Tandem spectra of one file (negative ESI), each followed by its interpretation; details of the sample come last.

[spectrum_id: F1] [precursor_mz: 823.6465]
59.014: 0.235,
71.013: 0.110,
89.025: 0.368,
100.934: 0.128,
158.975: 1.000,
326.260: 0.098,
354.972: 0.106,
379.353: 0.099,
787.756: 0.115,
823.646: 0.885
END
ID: By mass alone: 71.013 C3H3O2-, 59.014 C2H3O2-. The spectrum may be mixed. tR 12.0 min. Energy setting: 20.

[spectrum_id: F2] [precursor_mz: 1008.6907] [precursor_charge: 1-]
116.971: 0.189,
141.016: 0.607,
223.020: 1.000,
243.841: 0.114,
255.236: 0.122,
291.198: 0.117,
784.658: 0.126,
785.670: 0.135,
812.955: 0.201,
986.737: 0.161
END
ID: Tentative composition C56H99NO12P-. tR 12.1 min. Energy setting: 20.

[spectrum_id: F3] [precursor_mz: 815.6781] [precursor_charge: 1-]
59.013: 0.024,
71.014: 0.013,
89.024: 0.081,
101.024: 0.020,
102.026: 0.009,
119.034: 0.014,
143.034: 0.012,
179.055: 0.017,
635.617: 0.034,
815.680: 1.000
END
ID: Mass differences fit C6H12O6 to 635.617. By mass alone: 71.014 C3H3O2-, 59.013 C2H3O2-. tR 12.1 min. Energy setting: 20.

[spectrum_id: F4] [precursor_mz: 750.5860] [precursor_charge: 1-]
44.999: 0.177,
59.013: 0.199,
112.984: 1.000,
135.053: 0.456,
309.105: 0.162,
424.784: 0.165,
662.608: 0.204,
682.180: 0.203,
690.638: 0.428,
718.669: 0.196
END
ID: By mass alone: 59.013 C2H3O2-. tR 12.1 min. Energy setting: 20.

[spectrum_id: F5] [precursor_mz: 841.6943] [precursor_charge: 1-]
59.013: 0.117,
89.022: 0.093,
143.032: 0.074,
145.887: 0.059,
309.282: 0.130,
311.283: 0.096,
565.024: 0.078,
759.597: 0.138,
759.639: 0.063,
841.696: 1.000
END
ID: By mass alone: 59.013 C2H3O2-. tR 12.1 min. Energy setting: 20.

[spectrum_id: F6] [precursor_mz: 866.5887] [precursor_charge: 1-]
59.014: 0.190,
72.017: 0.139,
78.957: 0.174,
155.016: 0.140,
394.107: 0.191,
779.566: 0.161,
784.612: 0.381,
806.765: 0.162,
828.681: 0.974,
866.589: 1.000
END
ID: Tentative composition C46H86NNaO10P-. This ion alone may not settle the call. The spectrum may be mixed. tR 12.1 min. Energy setting: 20.

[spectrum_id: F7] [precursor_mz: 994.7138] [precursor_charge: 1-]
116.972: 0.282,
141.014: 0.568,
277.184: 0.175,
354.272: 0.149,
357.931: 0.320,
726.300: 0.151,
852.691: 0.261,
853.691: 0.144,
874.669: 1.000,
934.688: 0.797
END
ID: Tentative composition C56H101NO11P-. tR 12.1 min. Energy setting: 20.
Peaks: 853.691 C54H93O7- | 934.688 C54H97NO9P- (loss of C2H4O2)

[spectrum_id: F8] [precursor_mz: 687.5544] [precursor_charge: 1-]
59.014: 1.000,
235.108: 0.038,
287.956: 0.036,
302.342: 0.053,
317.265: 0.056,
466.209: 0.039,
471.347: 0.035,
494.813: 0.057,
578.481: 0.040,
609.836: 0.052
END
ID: Tentative formulas, best first: C38H75N2O8- (49% of fragment height). By mass alone: 59.014 C2H3O2-. tR 12.1 min. Energy setting: 20.

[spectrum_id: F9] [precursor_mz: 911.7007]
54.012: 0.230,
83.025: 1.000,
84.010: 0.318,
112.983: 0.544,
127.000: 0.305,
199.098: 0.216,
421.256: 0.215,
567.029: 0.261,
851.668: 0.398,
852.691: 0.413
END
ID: By mass alone: 84.010 C3H2NO2-, 83.025 C3H3N2O-. tR 12.1 min. Energy setting: 20.

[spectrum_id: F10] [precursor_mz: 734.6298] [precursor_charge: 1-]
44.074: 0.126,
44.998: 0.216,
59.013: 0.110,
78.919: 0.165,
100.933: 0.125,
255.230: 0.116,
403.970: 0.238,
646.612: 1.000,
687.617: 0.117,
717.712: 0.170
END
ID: Tentative formulas, best first: C45H84NO6- (49% of fragment height). By mass alone: 59.013 C2H3O2-. tR 12.1 min. Energy setting: 20.

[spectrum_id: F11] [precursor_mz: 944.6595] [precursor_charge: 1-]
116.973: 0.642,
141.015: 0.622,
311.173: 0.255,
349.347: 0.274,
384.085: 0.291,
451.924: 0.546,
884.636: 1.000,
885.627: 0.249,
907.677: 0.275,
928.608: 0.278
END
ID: Tentative composition C51H95NO12P-. Some main peaks are unassigned, so the spectrum may be mixed. tR 12.2 min. Energy setting: 20.

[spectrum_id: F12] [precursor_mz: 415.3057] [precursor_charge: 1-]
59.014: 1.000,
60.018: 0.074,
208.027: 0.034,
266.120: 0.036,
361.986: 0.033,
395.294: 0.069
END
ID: Tentative composition C23H43O6-. tR 12.2 min. Energy setting: 20.
Peaks: 59.014 C2H3O2-

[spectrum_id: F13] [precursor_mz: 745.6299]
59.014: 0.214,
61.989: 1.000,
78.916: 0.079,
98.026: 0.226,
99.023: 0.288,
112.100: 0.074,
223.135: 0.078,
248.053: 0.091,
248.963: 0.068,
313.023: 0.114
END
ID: Tentative formulas, best first: C42H85N2O8- (71% of fragment height). By mass alone: 98.026 C4H4NO2-, 59.014 C2H3O2-. tR 12.2 min. Energy setting: 20.

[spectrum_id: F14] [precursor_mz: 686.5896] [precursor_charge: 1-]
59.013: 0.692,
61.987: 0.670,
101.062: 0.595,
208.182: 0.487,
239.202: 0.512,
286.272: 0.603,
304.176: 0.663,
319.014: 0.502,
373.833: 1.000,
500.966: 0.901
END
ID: By mass alone: 101.062 C5H9O2-, 59.013 C2H3O2-. tR 12.2 min. Energy setting: 20.

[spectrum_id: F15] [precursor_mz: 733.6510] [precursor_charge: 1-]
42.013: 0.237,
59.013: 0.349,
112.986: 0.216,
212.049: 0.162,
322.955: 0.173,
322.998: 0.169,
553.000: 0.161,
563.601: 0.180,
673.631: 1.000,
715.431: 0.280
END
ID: Mass differences fit C2H4O2 to 673.631. By mass alone: 59.013 C2H3O2-. tR 12.3 min. Energy setting: 20.

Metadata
Source given for the study: Mesocricetus auratus
Instrument: Agilent 6545 QTOF
Run details: material: Brain; chromatography: Reversed phase; Agilent InfinityLab Poroshell 120 EC-C18 (100 x 3mm,2.7um)
Study: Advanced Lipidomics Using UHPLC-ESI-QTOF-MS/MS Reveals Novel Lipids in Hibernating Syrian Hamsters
